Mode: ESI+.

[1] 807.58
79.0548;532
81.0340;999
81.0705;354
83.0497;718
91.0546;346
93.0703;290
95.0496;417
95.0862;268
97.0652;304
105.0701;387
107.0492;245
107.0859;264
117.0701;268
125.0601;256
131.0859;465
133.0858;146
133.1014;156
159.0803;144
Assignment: Fragments with one fitting formula: 131.0859 C10H11+, 125.0601 C7H9O2+, 117.0701 C9H9+, 107.0859 C8H11+, 107.0492 C7H7O+, 105.0701 C8H9+, 97.0652 C6H9O+, 95.0862 C7H11+, 95.0496 C6H7O+, 93.0703 C7H9+, 91.0546 C7H7+, 83.0497 C5H7O+, 81.0705 C6H9+, 81.0340 C5H5O+, 79.0548 C6H7+. Formula: undetermined. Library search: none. Elutes at 296 s.

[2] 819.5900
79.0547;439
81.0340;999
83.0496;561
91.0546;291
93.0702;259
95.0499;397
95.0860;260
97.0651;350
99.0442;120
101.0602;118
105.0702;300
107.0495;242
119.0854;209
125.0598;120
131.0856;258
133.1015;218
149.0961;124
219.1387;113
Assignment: Fragments with one fitting formula: 149.0961 C10H13O+, 131.0856 C10H11+, 125.0598 C7H9O2+, 119.0854 C9H11+, 107.0495 C7H7O+, 105.0702 C8H9+, 101.0602 C5H9O2+, 99.0442 C5H7O2+, 97.0651 C6H9O+, 95.0860 C7H11+, 93.0702 C7H9+, 91.0546 C7H7+, 83.0496 C5H7O+, 81.0340 C5H5O+, 79.0547 C6H7+. Formula: undetermined. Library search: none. Elutes at 299 s.

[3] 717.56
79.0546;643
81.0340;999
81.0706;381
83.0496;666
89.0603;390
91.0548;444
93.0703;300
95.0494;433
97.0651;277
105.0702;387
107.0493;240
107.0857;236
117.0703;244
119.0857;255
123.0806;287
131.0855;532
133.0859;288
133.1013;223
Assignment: Fragments with one fitting formula: 131.0855 C10H11+, 123.0806 C8H11O+, 119.0857 C9H11+, 117.0703 C9H9+, 107.0857 C8H11+, 107.0493 C7H7O+, 105.0702 C8H9+, 97.0651 C6H9O+, 95.0494 C6H7O+, 93.0703 C7H9+, 91.0548 C7H7+, 89.0603 C4H9O2+, 83.0496 C5H7O+, 81.0340 C5H5O+, 79.0546 C6H7+. Formula: undetermined. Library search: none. Elutes at 289 s.

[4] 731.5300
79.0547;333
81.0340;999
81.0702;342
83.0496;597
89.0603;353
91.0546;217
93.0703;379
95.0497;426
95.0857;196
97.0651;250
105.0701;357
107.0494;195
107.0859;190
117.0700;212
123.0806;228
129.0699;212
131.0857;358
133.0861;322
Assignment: Fragments with one fitting formula: 131.0857 C10H11+, 129.0699 C10H9+, 123.0806 C8H11O+, 117.0700 C9H9+, 107.0859 C8H11+, 107.0494 C7H7O+, 105.0701 C8H9+, 97.0651 C6H9O+, 95.0857 C7H11+, 95.0497 C6H7O+, 93.0703 C7H9+, 91.0546 C7H7+, 89.0603 C4H9O2+, 83.0496 C5H7O+, 81.0702 C6H9+, 81.0340 C5H5O+, 79.0547 C6H7+. Formula: undetermined. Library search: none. Elutes at 293 s.

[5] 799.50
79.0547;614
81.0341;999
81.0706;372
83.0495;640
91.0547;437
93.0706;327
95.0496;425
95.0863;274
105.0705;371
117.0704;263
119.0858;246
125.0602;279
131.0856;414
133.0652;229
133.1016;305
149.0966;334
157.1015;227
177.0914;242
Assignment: Fragments with one fitting formula: 157.1015 C12H13+, 149.0966 C10H13O+, 131.0856 C10H11+, 125.0602 C7H9O2+, 119.0858 C9H11+, 117.0704 C9H9+, 105.0705 C8H9+, 95.0496 C6H7O+, 91.0547 C7H7+, 83.0495 C5H7O+, 81.0341 C5H5O+, 79.0547 C6H7+. Formula: undetermined. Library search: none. Elutes at 294 s.

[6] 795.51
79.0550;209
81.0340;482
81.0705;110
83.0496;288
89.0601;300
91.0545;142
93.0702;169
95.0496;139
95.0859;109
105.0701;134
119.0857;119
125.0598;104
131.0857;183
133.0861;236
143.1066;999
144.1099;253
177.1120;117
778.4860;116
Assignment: Fragments with one fitting formula: 143.1066 C8H15O2+, 131.0857 C10H11+, 125.0598 C7H9O2+, 119.0857 C9H11+, 105.0701 C8H9+, 95.0859 C7H11+, 95.0496 C6H7O+, 93.0702 C7H9+, 91.0545 C7H7+, 89.0601 C4H9O2+, 83.0496 C5H7O+, 81.0705 C6H9+, 81.0340 C5H5O+. Formula: undetermined. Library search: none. Elutes at 303 s.

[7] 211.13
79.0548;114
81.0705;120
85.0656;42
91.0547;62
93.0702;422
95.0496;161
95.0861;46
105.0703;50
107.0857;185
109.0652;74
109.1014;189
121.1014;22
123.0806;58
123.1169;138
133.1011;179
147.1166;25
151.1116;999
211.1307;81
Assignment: Formula: undetermined. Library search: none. Elutes at 297 s.

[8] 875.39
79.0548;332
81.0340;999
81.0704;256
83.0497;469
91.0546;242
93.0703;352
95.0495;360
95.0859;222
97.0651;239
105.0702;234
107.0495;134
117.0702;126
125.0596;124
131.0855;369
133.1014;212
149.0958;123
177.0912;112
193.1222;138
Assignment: Fragments with one fitting formula: 149.0958 C10H13O+, 131.0855 C10H11+, 125.0596 C7H9O2+, 117.0702 C9H9+, 107.0495 C7H7O+, 105.0702 C8H9+, 97.0651 C6H9O+, 95.0859 C7H11+, 95.0495 C6H7O+, 93.0703 C7H9+, 91.0546 C7H7+, 83.0497 C5H7O+, 81.0704 C6H9+, 81.0340 C5H5O+, 79.0548 C6H7+. Formula: undetermined. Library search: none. Elutes at 283 s.

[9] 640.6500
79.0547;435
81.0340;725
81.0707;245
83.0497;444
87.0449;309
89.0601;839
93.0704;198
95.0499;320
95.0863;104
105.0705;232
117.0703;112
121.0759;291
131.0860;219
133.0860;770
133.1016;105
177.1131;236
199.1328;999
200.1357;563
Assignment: Fragments with one fitting formula: 131.0860 C10H11+, 121.0759 C7H9N2+, 117.0703 C9H9+, 105.0705 C8H9+, 93.0704 C7H9+, 89.0601 C4H9O2+, 83.0497 C5H7O+, 81.0340 C5H5O+, 79.0547 C6H7+. Formula: undetermined. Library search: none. Elutes at 288 s.

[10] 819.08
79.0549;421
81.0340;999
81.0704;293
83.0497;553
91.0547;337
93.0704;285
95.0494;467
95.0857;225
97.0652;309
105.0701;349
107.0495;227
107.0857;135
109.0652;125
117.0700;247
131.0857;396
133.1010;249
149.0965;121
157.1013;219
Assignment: Fragments with one fitting formula: 157.1013 C12H13+, 149.0965 C10H13O+, 131.0857 C10H11+, 117.0700 C9H9+, 109.0652 C7H9O+, 107.0857 C8H11+, 107.0495 C7H7O+, 105.0701 C8H9+, 97.0652 C6H9O+, 95.0857 C7H11+, 95.0494 C6H7O+, 93.0704 C7H9+, 91.0547 C7H7+, 83.0497 C5H7O+, 81.0704 C6H9+, 81.0340 C5H5O+, 79.0549 C6H7+. Formula: undetermined. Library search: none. Elutes at 291 s.

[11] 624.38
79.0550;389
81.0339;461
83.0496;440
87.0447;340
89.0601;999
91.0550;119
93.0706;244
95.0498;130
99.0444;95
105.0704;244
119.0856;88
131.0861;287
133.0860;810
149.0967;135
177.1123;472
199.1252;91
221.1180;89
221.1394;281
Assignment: Fragments with one fitting formula: 149.0967 C10H13O+, 131.0861 C10H11+, 119.0856 C9H11+, 105.0704 C8H9+, 99.0444 C5H7O2+, 95.0498 C6H7O+, 89.0601 C4H9O2+, 87.0447 C4H7O2+, 83.0496 C5H7O+, 81.0339 C5H5O+. Formula: undetermined. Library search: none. Elutes at 290 s.

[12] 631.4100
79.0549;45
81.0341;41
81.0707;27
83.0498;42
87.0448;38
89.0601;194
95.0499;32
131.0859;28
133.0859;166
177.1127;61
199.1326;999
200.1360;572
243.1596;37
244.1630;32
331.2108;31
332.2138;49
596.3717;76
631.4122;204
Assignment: Fragments with one fitting formula: 89.0601 C4H9O2+. Formula: undetermined. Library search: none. Elutes at 284 s.

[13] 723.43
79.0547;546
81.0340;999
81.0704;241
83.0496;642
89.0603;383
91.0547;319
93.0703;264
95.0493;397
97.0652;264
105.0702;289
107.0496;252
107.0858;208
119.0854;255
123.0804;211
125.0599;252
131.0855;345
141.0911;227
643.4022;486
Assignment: Fragments with one fitting formula: 141.0911 C8H13O2+, 131.0855 C10H11+, 125.0599 C7H9O2+, 123.0804 C8H11O+, 119.0854 C9H11+, 107.0858 C8H11+, 107.0496 C7H7O+, 105.0702 C8H9+, 97.0652 C6H9O+, 95.0493 C6H7O+, 93.0703 C7H9+, 91.0547 C7H7+, 89.0603 C4H9O2+, 83.0496 C5H7O+, 81.0704 C6H9+, 81.0340 C5H5O+, 79.0547 C6H7+. Formula: undetermined. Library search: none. Elutes at 299 s.

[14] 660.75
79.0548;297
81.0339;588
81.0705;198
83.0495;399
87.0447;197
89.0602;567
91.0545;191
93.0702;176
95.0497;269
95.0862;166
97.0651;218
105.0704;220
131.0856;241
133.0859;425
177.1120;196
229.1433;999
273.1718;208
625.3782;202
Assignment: Fragments with one fitting formula: 131.0856 C10H11+, 105.0704 C8H9+, 97.0651 C6H9O+, 95.0497 C6H7O+, 93.0702 C7H9+, 91.0545 C7H7+, 89.0602 C4H9O2+, 87.0447 C4H7O2+, 83.0495 C5H7O+, 81.0705 C6H9+, 81.0339 C5H5O+, 79.0548 C6H7+. Formula: undetermined. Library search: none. Elutes at 285 s.

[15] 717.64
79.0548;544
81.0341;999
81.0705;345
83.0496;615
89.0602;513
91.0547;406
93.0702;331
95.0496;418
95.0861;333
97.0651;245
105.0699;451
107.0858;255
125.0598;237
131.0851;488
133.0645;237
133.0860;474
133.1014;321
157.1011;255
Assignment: Fragments with one fitting formula: 157.1011 C12H13+, 131.0851 C10H11+, 125.0598 C7H9O2+, 107.0858 C8H11+, 105.0699 C8H9+, 97.0651 C6H9O+, 95.0861 C7H11+, 95.0496 C6H7O+, 93.0702 C7H9+, 91.0547 C7H7+, 89.0602 C4H9O2+, 83.0496 C5H7O+, 81.0705 C6H9+, 81.0341 C5H5O+, 79.0548 C6H7+. Formula: undetermined. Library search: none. Elutes at 289 s.

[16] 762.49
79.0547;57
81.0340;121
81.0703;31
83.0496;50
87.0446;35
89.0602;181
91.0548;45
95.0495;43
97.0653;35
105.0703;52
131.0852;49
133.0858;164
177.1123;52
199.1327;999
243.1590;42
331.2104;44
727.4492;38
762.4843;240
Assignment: Fragments with one fitting formula: 105.0703 C8H9+, 89.0602 C4H9O2+, 81.0340 C5H5O+, 79.0547 C6H7+. Formula: undetermined. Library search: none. Elutes at 289 s.

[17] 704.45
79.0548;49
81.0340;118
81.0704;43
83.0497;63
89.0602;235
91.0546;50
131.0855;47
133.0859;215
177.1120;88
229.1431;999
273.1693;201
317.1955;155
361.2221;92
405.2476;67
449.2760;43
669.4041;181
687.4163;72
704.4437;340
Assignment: Fragments with one fitting formula: 89.0602 C4H9O2+, 83.0497 C5H7O+, 81.0340 C5H5O+. Formula: undetermined. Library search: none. Elutes at 284 s.

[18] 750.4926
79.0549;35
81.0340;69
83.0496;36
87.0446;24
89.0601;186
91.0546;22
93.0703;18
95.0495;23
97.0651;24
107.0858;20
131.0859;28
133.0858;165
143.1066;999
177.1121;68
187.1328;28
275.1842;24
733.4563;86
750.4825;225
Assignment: Fragments with one fitting formula: 143.1066 C8H15O2+, 89.0601 C4H9O2+, 81.0340 C5H5O+. Formula: undetermined. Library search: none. Elutes at 302 s.

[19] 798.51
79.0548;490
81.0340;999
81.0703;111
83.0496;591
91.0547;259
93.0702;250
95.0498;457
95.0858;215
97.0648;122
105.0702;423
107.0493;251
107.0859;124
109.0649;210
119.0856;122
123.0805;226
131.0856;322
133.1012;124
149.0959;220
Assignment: Fragments with one fitting formula: 149.0959 C10H13O+, 131.0856 C10H11+, 123.0805 C8H11O+, 119.0856 C9H11+, 109.0649 C7H9O+, 107.0859 C8H11+, 107.0493 C7H7O+, 105.0702 C8H9+, 97.0648 C6H9O+, 95.0858 C7H11+, 95.0498 C6H7O+, 93.0702 C7H9+, 91.0547 C7H7+, 83.0496 C5H7O+, 81.0703 C6H9+, 81.0340 C5H5O+, 79.0548 C6H7+. Formula: undetermined. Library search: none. Elutes at 300 s.

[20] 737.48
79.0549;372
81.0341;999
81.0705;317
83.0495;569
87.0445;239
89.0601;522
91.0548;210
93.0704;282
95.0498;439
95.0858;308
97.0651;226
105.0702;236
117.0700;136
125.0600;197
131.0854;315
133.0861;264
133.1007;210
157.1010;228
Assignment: Fragments with one fitting formula: 157.1010 C12H13+, 131.0854 C10H11+, 125.0600 C7H9O2+, 117.0700 C9H9+, 105.0702 C8H9+, 97.0651 C6H9O+, 95.0858 C7H11+, 95.0498 C6H7O+, 93.0704 C7H9+, 91.0548 C7H7+, 89.0601 C4H9O2+, 87.0445 C4H7O2+, 83.0495 C5H7O+, 81.0705 C6H9+, 81.0341 C5H5O+, 79.0549 C6H7+. Formula: undetermined. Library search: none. Elutes at 302 s.

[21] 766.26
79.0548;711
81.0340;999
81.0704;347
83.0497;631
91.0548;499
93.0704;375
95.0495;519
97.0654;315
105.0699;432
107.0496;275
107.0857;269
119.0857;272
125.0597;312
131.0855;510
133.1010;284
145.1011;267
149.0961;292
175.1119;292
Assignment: Fragments with one fitting formula: 149.0961 C10H13O+, 145.1011 C11H13+, 131.0855 C10H11+, 125.0597 C7H9O2+, 119.0857 C9H11+, 107.0857 C8H11+, 107.0496 C7H7O+, 105.0699 C8H9+, 97.0654 C6H9O+, 95.0495 C6H7O+, 93.0704 C7H9+, 91.0548 C7H7+, 83.0497 C5H7O+, 81.0704 C6H9+, 81.0340 C5H5O+, 79.0548 C6H7+. Formula: undetermined. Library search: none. Elutes at 288 s.

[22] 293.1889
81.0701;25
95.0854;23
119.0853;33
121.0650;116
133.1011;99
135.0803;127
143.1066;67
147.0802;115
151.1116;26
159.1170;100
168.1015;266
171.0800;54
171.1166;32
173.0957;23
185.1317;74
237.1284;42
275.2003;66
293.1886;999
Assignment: Fragments with one fitting formula: 171.1166 C13H15+, 159.1170 C12H15+, 151.1116 C10H15O+, 143.1066 C8H15O2+, 135.0803 C9H11O+, 121.0650 C8H9O+, 119.0853 C9H11+, 95.0854 C7H11+, 81.0701 C6H9+. Formula: undetermined. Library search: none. Elutes at 287 s.

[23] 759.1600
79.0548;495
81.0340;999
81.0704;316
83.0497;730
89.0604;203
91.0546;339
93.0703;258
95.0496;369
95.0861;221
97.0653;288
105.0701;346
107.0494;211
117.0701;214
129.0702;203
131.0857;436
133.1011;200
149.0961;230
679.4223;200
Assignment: Fragments with one fitting formula: 149.0961 C10H13O+, 131.0857 C10H11+, 129.0702 C10H9+, 117.0701 C9H9+, 107.0494 C7H7O+, 105.0701 C8H9+, 97.0653 C6H9O+, 95.0861 C7H11+, 95.0496 C6H7O+, 93.0703 C7H9+, 91.0546 C7H7+, 89.0604 C4H9O2+, 83.0497 C5H7O+, 81.0704 C6H9+, 81.0340 C5H5O+, 79.0548 C6H7+. Formula: undetermined. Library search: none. Elutes at 288 s.

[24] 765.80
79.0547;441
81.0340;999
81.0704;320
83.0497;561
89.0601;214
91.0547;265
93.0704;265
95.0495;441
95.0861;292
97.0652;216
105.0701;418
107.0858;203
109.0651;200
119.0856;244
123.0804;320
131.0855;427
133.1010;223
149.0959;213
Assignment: Fragments with one fitting formula: 149.0959 C10H13O+, 131.0855 C10H11+, 123.0804 C8H11O+, 119.0856 C9H11+, 109.0651 C7H9O+, 107.0858 C8H11+, 105.0701 C8H9+, 97.0652 C6H9O+, 95.0861 C7H11+, 95.0495 C6H7O+, 93.0704 C7H9+, 91.0547 C7H7+, 89.0601 C4H9O2+, 83.0497 C5H7O+, 81.0704 C6H9+, 81.0340 C5H5O+, 79.0547 C6H7+. Formula: undetermined. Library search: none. Elutes at 290 s.

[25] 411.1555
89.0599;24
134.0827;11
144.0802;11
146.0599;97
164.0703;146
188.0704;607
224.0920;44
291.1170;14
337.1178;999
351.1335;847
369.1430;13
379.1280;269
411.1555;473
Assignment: Formula: undetermined. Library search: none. Elutes at 285 s.

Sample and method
Organism: Homo sapiens
Mass spectrometer: Q Exactive
Method: Q Exactive
Material: feces
Dataset: AMG SeedGrant
Repository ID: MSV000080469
